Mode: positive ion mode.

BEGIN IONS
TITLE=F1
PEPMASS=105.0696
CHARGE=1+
53.039 33 C4H5+ (loss of C4H4)
58.065 20
65.039 296 C5H5+ (loss of C3H4)
79.054 185 C6H7+ (loss of C2H2)
91.054 40 C7H7+ (loss of CH2)
95.049 109
103.054 114
105.070 999 precursor
END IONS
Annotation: Ion formula C8H9+; adduct and structure open. A better scan would help confirm this. Estimated probability 0.95. RT 160 s.

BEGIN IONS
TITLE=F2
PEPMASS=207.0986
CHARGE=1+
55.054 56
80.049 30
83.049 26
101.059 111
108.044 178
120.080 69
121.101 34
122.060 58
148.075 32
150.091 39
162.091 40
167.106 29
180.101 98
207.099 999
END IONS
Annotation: Fragments with one fitting formula: 150.091 C9H12NO+, 101.059 C5H9O2+, 83.049 C5H7O+, 55.054 C4H7+. RT 162 s.

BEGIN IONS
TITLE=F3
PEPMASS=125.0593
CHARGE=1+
65.039 43 C5H5+ (loss of C2H4O2)
67.054 216 C5H7+ (loss of C2H2O2)
68.057 280
71.013 57 C3H3O2+ (loss of C4H6)
79.054 895 C6H7+ (loss of CH2O2)
80.057 111
81.070 834 C6H9+ (loss of CO2)
82.073 999
93.033 69 C6H5O+ (loss of CH4O)
96.088 75
97.028 75 C5H5O2+ (loss of C2H4)
97.065 230 C6H9O+ (loss of CO)
107.049 71 C7H7O+ (loss of H2O)
125.059 170 precursor
END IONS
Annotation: Ion formula C7H9O2+; adduct and structure open. Estimated probability 0.99. RT 163 s.

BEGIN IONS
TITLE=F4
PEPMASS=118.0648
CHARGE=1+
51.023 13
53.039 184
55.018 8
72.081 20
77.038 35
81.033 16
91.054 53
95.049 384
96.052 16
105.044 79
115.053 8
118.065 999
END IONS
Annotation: Ion formula C8H8N+; adduct and structure open. RT 164 s.

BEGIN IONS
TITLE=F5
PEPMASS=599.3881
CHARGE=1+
84.081 423 C5H10N+
102.091 114 C5H12NO+
123.116 307 C9H15+
159.065 160 C7H11O4+
166.159 144 C11H20N+
184.169 857 C11H22NO+
202.107 153 C9H16NO4+
216.122 999 C10H18NO4+
285.180 139 C14H25N2O4+
298.200 490 C16H28NO4+
302.195 96 C15H28NO5+
385.269 115 C20H37N2O5+
499.300 123 C25H43N2O8+
599.388 868 precursor
END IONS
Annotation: Ion formula probably C31H55N2O9+. Estimated probability 0.67. RT 165 s.

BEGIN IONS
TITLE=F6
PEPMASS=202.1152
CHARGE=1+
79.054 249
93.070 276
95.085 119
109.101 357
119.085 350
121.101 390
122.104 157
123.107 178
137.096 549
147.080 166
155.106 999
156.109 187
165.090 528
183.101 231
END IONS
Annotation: C10H17O4+; most likely C10H16O4 as [M+H]+. No structure assigned. The selected precursor is its M+1 isotope peak. Estimated probability 0.81. RT 167 s.

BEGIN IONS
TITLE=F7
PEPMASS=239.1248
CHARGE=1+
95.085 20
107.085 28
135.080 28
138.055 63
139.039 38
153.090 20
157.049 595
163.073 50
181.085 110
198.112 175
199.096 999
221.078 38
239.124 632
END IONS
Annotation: Ion formula C11H20NaO4+; adduct and structure open. Another ion of the same compound would help confirm this. RT 174 s.

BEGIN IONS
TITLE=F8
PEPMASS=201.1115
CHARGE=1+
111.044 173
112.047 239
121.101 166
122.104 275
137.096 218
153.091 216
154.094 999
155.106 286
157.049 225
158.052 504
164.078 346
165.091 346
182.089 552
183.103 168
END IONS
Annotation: Ion formula C10H17O4+; adduct and structure open. A better scan would help confirm this. Much of the strong signal is not assigned to this ion. RT 185 s.

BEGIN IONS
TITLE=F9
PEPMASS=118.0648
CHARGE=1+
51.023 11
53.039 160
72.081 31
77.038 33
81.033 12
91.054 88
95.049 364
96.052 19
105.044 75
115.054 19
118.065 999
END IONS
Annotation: Ion formula probably C8H8N+. RT 185 s.

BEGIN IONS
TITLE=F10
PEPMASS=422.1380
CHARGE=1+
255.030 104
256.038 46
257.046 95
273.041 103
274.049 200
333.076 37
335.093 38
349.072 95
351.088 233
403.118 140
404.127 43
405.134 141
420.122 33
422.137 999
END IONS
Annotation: Likely iron adduct ion: FeC17H33NO5Cl+. Estimated probability 0.76. RT 188 s.

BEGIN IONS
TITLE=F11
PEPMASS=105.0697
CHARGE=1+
51.023 15
53.039 199 C4H5+ (loss of C4H4)
58.065 11
65.039 439 C5H5+ (loss of C3H4)
77.038 31 C6H5+ (loss of C2H4)
79.054 210 C6H7+ (loss of C2H2)
81.033 19
91.054 43 C7H7+ (loss of CH2)
95.049 527
96.052 19
103.054 145
105.070 999 precursor
END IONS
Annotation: Ion formula C8H9+; adduct and structure open. Estimated probability 0.97. RT 198 s.
Chance of each structure for C8H10O [M+H-H2O]+: 0.15 2-Phenylethanol, OCCc1ccccc1; 0.07 1-Phenylethanol, CC(O)c1ccccc1; 0.06 4-Ethylphenol, CCc1ccc(O)cc1; 0.72 none of these

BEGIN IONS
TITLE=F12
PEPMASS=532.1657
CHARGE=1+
81.033 999 C5H5O+
85.028 45 C4H5O2+
95.012 40 C5H3O2+
109.028 241 C6H5O2+
111.044 31
127.039 267 C6H7O3+
137.023 48 C7H5O3+
139.039 117 C7H7O3+
141.054 153 C7H9O3+
155.033 407 C7H7O4+
157.049 48 C7H9O4+
169.049 73 C8H9O4+
311.075 44 C14H15O8+
465.101 58 C21H21O12+ (loss of CH9NO2)
END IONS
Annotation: C22H30NO14+; most likely C22H26O14 as [M+NH4]+. No structure assigned. Estimated probability 0.83. RT 202 s.

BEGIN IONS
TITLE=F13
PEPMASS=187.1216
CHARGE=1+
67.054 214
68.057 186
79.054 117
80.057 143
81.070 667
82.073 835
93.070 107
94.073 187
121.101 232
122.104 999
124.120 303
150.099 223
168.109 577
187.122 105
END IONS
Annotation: Fragments with one fitting formula: 93.070 C7H9+, 81.070 C6H9+, 79.054 C6H7+, 67.054 C5H7+. RT 204 s.

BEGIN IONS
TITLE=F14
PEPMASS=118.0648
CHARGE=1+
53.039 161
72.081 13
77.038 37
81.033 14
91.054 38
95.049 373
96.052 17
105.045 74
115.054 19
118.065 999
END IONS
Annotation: Ion formula probably C8H8N+. RT 206 s.

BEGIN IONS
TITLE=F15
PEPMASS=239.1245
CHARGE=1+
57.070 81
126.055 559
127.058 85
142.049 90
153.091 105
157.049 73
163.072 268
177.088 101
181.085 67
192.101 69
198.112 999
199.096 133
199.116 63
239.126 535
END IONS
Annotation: Ion formula probably C11H20NaO4+. This spectrum alone may not be enough to confirm it. Much of the strong signal is not assigned to this ion. RT 215 s.

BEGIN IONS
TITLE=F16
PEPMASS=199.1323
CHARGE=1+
79.054 200 C6H7+
93.070 263 C7H9+
107.085 199 C8H11+ (loss of C3H8O3)
111.044 309 C6H7O2+ (loss of C5H12O)
121.101 939
135.080 168 C9H11O+ (loss of C2H8O2)
139.038 121
149.096 153 C10H13O+ (loss of CH6O2)
153.090 992 C9H13O2+ (loss of C2H6O)
157.049 999
163.075 310
167.106 144 C10H15O2+ (loss of CH4O)
181.085 555
181.121 94
END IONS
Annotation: C11H19O3+; most likely C11H18O3 as [M+H]+. No structure assigned. Estimated probability 0.94. RT 216 s.

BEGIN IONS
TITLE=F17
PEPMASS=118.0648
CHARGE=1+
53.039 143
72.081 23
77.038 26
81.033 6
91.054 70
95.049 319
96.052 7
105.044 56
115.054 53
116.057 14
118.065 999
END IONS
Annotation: Ion formula probably C8H8N+. RT 216 s.

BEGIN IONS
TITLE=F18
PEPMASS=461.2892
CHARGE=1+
67.054 187 C5H7+
85.065 729 C5H9O+
95.049 207 C6H7O+
97.065 245 C6H9O+
113.059 691 C6H9O2+
265.158 211
295.205 376 C21H27O+
301.179 414 C19H25O3+
313.215 444 C21H29O2+
385.236 290 C24H33O4+ (loss of C3H8O2)
420.168 251
425.268 305 C27H37O4+ (loss of 2 H2O)
443.278 999 C27H39O5+ (loss of H2O)
461.288 790 precursor
END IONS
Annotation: C27H41O6+; most likely C27H40O6 as [M+H]+. No structure assigned. Estimated probability 0.89. RT 218 s.

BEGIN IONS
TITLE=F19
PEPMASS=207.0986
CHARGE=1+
79.054 57 C6H7+
81.070 42 C6H9+
93.070 60 C7H9+
121.101 240
125.059 44 C7H9O2+ (loss of C3H7NaO)
147.116 25
149.096 63 C10H13O+ (loss of H3NaO2)
161.096 38
165.090 27 C10H13O2+ (loss of H3NaO)
167.106 192 C10H15O2+ (loss of HNaO)
177.088 33 C9H14NaO2+ (loss of CH2O)
189.091 33
189.127 24
207.099 999 precursor
END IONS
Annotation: Ion formula probably C10H16NaO3+. Estimated probability 0.81. RT 221 s.

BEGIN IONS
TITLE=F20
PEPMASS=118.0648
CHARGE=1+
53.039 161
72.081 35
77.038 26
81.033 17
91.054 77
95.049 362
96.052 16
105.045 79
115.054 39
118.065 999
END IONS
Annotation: Ion formula probably C8H8N+. RT 226 s.

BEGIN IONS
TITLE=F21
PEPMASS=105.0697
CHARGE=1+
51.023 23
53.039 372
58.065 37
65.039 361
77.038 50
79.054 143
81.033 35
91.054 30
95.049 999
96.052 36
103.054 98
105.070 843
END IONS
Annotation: Ion formula C8H9+; adduct and structure open. RT 231 s.

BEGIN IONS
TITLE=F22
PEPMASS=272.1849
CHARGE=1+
81.070 127 C6H9+
95.085 70 C7H11+
109.101 193 C8H13+
119.085 126 C9H11+
121.101 511
133.101 135 C10H13+
149.096 132 C10H13O+
167.106 999 C10H15O2+
185.117 314 C10H17O3+ (loss of C4H9NO)
189.162 97
227.127 294 C12H19O4+ (loss of C2H7N)
235.168 243
244.132 139
272.185 578 precursor
END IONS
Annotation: Ion formula probably C14H26NO4+. Estimated probability 0.83. RT 238 s.

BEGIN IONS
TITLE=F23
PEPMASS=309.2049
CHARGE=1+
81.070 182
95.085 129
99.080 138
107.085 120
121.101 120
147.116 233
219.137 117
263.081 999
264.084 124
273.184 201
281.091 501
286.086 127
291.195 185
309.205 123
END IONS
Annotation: Ion formula probably C18H29O4+. RT 243 s.

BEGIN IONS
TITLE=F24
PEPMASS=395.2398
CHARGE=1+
74.096 19
163.072 8 C8H12NaO2+
165.088 5 C8H14NaO2+
198.112 11
317.100 6
333.239 11 C19H34NaO3+ (loss of CH2O3)
351.249 133 C19H36NaO4+ (loss of CO2)
352.253 17
377.230 25 C20H34NaO5+ (loss of H2O)
395.239 999 precursor
END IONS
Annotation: C20H36NaO6+; most likely C20H36O6 as [M+Na]+. No structure assigned. Estimated probability 0.88. RT 244 s.

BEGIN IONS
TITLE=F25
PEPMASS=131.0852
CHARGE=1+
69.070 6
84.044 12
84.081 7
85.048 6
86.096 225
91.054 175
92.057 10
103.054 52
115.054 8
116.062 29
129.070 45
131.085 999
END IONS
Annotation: Mass differences fit C2H4 to 103.054. Fragments with one fitting formula: 129.070 C10H9+, 103.054 C8H7+, 91.054 C7H7+. RT 244 s.

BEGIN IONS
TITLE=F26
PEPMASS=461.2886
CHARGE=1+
85.065 175 C5H9O+
109.065 168 C7H9O+
121.064 162 C8H9O+
245.153 190 C16H21O2+
265.158 156
272.080 859
283.169 156 C19H23O2+
290.090 205
407.257 317 C27H35O3+ (loss of 3 H2O)
420.168 999
425.267 784 C27H37O4+ (loss of 2 H2O)
438.179 365
443.278 516 C27H39O5+ (loss of H2O)
461.288 702 precursor
END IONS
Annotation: Ion formula C27H41O6+; adduct and structure open. Estimated probability 0.97. RT 245 s.

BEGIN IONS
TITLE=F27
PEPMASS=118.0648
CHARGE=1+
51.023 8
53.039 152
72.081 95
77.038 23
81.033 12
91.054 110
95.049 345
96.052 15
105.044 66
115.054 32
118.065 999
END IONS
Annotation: Ion formula probably C8H8N+. RT 247 s.

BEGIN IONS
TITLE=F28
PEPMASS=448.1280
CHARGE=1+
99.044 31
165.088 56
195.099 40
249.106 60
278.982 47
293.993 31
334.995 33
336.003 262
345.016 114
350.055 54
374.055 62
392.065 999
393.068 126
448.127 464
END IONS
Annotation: Reads as metal adduct ion. Estimated probability 0.50. RT 250 s.

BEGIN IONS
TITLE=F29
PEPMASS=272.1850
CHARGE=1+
81.070 536 C6H9+
93.070 534 C7H9+
95.085 697 C7H11+
105.070 428 C8H9+
107.085 972 C8H11+
109.101 552 C8H13+
119.085 851 C9H11+
121.101 582
133.101 603 C10H13+
137.096 664 C9H13O+
165.090 424
167.106 999 C10H15O2+
217.085 443
255.064 822
END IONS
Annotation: C14H26NO4+; most likely C14H22O4 as [M+NH4]+. No structure assigned. Estimated probability 0.78. RT 256 s.

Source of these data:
Source: Alternaria
MS platform: Q Exactive
Method: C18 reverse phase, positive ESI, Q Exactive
Extract: ethyl acetate
Time: 3 weeks
Material: fungal culture extract
Study: Chemical and Genetic Fungal Diversity
Keywords: LCMS, ALTERNARIA
